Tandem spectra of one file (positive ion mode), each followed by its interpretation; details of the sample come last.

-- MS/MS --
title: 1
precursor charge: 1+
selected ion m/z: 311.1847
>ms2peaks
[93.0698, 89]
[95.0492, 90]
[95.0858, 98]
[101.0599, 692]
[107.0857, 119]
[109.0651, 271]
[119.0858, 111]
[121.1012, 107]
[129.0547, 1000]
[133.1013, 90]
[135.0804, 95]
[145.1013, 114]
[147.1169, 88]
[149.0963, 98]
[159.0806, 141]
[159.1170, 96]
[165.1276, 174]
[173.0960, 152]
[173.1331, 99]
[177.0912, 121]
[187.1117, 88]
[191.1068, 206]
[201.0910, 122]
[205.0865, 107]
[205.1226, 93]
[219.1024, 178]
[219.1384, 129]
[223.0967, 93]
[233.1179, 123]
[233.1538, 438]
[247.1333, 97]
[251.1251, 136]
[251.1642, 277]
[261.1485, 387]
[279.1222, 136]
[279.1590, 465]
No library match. No formula scored well. Small ions: 173.1331 C13H17+, 165.1276 C11H17O+, 159.1170 C12H15+, 149.0963 C10H13O+, 147.1169 C11H15+, 135.0804 C9H11O+, 133.1013 C10H13+, 129.0547 C6H9O3+, 121.1012 C9H13+, 119.0858 C9H11+, 109.0651 C7H9O+, 107.0857 C8H11+, 101.0599 C5H9O2+, 95.0858 C7H11+, 95.0492 C6H7O+, 93.0698 C7H9+. Eluted at 531 s.

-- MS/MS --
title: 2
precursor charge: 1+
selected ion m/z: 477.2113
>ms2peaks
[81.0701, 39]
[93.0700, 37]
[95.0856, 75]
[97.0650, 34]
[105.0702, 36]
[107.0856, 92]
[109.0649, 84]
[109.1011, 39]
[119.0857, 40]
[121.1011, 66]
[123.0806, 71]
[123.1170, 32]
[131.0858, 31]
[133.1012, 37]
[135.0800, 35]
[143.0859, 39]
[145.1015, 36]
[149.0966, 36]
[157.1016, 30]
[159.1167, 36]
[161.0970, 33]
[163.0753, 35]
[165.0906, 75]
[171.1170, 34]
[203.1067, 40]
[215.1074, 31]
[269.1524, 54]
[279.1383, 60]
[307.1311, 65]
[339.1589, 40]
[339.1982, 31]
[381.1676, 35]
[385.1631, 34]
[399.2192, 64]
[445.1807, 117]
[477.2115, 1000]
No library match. No formula scored well. Small ions: 171.1170 C13H15+, 159.1167 C12H15+, 149.0966 C10H13O+, 143.0859 C11H11+, 133.1012 C10H13+, 131.0858 C10H11+, 123.1170 C9H15+, 123.0806 C8H11O+, 121.1011 C9H13+, 119.0857 C9H11+, 109.1011 C8H13+, 109.0649 C7H9O+, 107.0856 C8H11+, 105.0702 C8H9+, 97.0650 C6H9O+, 95.0856 C7H11+, 93.0700 C7H9+, 81.0701 C6H9+. Eluted at 523 s.

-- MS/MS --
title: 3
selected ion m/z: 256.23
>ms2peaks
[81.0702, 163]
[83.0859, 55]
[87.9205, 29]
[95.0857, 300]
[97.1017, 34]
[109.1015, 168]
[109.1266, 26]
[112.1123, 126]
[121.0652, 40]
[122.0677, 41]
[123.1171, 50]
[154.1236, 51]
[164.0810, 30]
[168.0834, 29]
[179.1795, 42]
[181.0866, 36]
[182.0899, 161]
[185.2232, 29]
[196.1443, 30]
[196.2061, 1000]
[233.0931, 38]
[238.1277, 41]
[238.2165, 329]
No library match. No formula scored well. Eluted at 545 s.

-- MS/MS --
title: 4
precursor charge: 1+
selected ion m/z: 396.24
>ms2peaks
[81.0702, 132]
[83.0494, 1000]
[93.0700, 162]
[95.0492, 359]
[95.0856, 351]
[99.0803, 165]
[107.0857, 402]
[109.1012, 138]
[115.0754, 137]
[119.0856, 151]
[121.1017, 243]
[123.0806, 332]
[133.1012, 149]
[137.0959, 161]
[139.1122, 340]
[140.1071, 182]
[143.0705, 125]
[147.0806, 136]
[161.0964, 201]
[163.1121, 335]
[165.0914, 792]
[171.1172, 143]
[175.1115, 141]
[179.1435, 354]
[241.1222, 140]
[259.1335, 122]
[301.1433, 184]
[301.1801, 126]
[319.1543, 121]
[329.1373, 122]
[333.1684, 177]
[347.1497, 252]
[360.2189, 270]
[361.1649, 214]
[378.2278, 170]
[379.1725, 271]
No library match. No formula scored well. Small ions: 171.1172 C13H15+, 163.1121 C11H15O+, 143.0705 C7H11O3+, 140.1071 C8H14NO+, 139.1122 C9H15O+, 137.0959 C9H13O+, 133.1012 C10H13+, 123.0806 C8H11O+, 121.1017 C9H13+, 119.0856 C9H11+, 115.0754 C6H11O2+, 109.1012 C8H13+, 107.0857 C8H11+, 99.0803 C6H11O+, 95.0856 C7H11+, 95.0492 C6H7O+, 93.0700 C7H9+, 83.0494 C5H7O+, 81.0702 C6H9+. Eluted at 488 s.

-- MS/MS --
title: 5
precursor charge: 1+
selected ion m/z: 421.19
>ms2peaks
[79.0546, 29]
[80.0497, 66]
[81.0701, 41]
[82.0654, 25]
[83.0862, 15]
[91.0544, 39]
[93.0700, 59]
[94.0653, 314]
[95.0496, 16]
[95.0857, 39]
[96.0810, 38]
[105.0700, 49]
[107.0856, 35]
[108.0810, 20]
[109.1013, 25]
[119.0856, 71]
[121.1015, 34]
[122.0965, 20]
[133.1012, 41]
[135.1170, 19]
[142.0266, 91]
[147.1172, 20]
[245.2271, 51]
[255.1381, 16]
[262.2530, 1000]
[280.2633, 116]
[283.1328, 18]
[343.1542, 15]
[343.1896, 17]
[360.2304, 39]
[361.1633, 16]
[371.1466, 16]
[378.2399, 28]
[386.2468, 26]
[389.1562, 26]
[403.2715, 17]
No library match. No formula scored well. Small ions: 119.0856 C9H11+, 94.0653 C6H8N+, 93.0700 C7H9+, 80.0497 C5H6N+. Eluted at 521 s.

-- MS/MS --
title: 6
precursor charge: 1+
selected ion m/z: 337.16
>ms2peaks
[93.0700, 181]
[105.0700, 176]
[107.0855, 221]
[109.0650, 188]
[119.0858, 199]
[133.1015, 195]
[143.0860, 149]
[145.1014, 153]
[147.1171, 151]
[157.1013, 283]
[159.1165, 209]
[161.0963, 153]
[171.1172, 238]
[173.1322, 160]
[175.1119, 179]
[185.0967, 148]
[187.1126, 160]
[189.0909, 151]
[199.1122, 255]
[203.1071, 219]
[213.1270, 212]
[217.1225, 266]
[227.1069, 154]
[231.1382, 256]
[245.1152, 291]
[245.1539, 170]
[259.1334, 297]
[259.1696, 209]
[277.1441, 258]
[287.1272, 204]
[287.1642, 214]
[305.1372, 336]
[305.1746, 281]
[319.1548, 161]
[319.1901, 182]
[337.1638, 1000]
Probably not a sample metabolite as such: calcium adduct ion, CaC13H31NO4S+. Eluted at 549 s.

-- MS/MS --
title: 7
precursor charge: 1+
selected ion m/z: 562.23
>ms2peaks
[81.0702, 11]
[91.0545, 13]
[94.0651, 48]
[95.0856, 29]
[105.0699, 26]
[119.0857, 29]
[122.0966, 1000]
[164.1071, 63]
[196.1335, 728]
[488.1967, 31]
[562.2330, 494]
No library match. No formula scored well. Small ions: 164.1071 C10H14NO+, 122.0966 C8H12N+. Eluted at 499 s.

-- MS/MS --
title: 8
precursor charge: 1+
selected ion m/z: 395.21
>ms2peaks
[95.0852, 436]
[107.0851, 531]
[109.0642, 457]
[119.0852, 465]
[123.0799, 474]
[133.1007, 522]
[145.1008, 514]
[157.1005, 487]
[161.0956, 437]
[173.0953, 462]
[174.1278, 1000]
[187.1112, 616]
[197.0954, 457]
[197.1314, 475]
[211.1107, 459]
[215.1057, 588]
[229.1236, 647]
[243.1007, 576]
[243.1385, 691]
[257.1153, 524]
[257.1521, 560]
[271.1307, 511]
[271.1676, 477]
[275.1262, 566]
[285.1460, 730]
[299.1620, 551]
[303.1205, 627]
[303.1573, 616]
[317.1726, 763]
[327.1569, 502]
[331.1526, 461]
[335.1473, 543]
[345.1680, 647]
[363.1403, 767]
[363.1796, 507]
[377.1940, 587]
Probably not a sample metabolite as such: calcium adduct ion, CaC15H35N2O7+. Eluted at 526 s.

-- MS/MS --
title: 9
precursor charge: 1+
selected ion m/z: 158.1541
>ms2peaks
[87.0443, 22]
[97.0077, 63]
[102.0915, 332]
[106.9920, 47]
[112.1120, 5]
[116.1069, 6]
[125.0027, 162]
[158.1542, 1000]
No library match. No formula scored well. Small ions: 102.0915 C5H12NO+. Eluted at 485 s.

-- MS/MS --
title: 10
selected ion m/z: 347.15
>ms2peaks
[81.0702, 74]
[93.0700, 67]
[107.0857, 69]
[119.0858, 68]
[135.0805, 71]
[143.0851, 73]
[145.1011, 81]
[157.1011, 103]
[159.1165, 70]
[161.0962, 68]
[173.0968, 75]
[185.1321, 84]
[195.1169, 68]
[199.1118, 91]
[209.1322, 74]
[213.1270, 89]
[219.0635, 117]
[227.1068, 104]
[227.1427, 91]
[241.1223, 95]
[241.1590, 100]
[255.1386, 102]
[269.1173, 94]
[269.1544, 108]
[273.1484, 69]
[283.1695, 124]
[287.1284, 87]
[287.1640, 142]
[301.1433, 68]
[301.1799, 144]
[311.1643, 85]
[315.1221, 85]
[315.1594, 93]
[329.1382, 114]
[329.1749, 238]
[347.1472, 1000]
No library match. No formula scored well. Small ions: 159.1165 C12H15+, 143.0851 C11H11+, 135.0805 C9H11O+, 119.0858 C9H11+, 107.0857 C8H11+, 93.0700 C7H9+, 81.0702 C6H9+. Eluted at 475 s.

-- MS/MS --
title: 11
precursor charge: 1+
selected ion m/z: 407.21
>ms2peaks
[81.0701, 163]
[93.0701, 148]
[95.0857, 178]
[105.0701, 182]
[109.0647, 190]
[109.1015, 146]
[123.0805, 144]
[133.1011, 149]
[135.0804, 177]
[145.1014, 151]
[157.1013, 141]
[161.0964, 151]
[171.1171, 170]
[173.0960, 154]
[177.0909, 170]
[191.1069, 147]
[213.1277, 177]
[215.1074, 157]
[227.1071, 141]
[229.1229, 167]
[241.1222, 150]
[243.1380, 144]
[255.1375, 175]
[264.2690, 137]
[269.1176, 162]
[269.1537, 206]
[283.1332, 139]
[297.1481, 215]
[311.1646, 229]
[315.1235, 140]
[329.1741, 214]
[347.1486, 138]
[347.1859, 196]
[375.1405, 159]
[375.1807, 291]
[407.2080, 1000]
Probably not a sample metabolite as such: calcium adduct ion, CaC16H36N4O3Cl+. Eluted at 543 s.

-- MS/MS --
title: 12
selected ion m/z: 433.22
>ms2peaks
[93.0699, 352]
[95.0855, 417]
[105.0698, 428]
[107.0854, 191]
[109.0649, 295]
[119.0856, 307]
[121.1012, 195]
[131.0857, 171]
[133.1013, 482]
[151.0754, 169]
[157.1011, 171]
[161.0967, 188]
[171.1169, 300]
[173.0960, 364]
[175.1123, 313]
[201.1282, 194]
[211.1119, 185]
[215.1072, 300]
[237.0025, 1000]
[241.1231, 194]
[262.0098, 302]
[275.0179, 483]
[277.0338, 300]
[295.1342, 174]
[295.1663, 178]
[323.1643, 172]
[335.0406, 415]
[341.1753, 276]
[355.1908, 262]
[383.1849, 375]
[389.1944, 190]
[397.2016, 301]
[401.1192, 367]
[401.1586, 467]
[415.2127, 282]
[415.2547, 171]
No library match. No formula scored well. Small ions: 171.1169 C13H15+, 133.1013 C10H13+, 131.0857 C10H11+, 121.1012 C9H13+, 119.0856 C9H11+, 109.0649 C7H9O+, 107.0854 C8H11+, 105.0698 C8H9+, 95.0855 C7H11+, 93.0699 C7H9+. Eluted at 537 s.

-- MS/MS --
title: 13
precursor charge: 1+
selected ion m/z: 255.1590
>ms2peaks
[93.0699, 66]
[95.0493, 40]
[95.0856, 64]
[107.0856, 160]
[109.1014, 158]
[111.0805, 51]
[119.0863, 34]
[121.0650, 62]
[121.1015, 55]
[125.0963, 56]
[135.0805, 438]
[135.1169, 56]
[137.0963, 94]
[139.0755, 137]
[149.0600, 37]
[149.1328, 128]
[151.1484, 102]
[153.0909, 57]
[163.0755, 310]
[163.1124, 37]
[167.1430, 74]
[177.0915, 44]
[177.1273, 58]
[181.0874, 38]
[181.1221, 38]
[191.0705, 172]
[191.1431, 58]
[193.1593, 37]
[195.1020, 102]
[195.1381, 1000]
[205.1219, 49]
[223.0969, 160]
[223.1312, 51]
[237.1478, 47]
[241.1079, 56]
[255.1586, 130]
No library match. No formula scored well. Small ions: 167.1430 C11H19O+, 151.1484 C11H19+, 149.1328 C11H17+, 137.0963 C9H13O+, 135.1169 C10H15+, 135.0805 C9H11O+, 125.0963 C8H13O+, 121.1015 C9H13+, 121.0650 C8H9O+, 111.0805 C7H11O+, 109.1014 C8H13+, 107.0856 C8H11+, 95.0856 C7H11+, 93.0699 C7H9+. Eluted at 507 s.

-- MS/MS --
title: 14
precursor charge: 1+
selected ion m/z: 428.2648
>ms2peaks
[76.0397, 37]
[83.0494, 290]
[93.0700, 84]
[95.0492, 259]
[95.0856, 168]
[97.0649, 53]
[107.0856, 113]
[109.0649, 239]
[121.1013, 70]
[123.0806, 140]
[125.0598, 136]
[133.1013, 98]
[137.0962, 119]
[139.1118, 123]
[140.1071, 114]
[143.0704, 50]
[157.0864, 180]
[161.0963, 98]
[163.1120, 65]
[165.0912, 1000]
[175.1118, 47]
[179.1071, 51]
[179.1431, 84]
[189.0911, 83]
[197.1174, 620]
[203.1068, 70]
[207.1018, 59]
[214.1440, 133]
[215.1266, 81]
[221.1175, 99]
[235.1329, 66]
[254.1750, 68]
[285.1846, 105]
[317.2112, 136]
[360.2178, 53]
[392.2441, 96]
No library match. No formula scored well. Small ions: 163.1120 C11H15O+, 140.1071 C8H14NO+, 139.1118 C9H15O+, 137.0962 C9H13O+, 133.1013 C10H13+, 125.0598 C7H9O2+, 123.0806 C8H11O+, 121.1013 C9H13+, 109.0649 C7H9O+, 107.0856 C8H11+, 97.0649 C6H9O+, 95.0856 C7H11+, 95.0492 C6H7O+, 93.0700 C7H9+, 83.0494 C5H7O+. Eluted at 505 s.

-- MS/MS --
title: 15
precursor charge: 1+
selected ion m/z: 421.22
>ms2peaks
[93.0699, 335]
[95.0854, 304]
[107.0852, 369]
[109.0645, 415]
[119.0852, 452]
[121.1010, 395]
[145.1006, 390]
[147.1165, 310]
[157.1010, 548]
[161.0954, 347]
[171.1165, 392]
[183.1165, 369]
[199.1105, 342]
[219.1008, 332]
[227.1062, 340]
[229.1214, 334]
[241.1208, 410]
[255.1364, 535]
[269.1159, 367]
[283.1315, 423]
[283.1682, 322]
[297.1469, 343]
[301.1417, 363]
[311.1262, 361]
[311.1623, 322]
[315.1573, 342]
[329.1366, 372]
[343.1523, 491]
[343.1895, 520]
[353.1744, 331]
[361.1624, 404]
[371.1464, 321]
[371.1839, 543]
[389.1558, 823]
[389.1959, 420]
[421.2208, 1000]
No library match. No formula scored well. Small ions: 171.1165 C13H15+, 147.1165 C11H15+, 121.1010 C9H13+, 119.0852 C9H11+, 107.0852 C8H11+, 95.0854 C7H11+, 93.0699 C7H9+. Eluted at 533 s.

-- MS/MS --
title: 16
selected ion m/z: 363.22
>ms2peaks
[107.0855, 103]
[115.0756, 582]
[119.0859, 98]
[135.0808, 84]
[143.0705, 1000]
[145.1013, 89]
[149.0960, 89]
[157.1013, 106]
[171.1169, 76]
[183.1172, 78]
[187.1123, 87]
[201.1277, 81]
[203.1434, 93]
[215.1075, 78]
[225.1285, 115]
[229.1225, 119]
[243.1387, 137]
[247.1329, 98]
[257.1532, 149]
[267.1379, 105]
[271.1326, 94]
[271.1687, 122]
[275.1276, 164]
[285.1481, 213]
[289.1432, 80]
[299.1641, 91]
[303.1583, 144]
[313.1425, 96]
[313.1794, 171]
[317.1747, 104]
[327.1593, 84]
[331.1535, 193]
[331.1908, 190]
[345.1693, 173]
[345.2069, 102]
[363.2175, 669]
Probably not a sample metabolite as such: calcium adduct ion, CaC18H33N3O2+. Eluted at 509 s.

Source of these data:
Source given for the study: environmental samples
Mass spectrometer: Q Exactive
Study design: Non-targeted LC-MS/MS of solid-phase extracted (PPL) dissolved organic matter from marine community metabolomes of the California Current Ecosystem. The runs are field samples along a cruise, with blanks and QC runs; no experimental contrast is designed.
Material: seawater dissolved organic matter
Method: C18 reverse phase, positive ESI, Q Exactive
Latitude and longitude as deposited: 34.85 N, 121.45 W
Extract: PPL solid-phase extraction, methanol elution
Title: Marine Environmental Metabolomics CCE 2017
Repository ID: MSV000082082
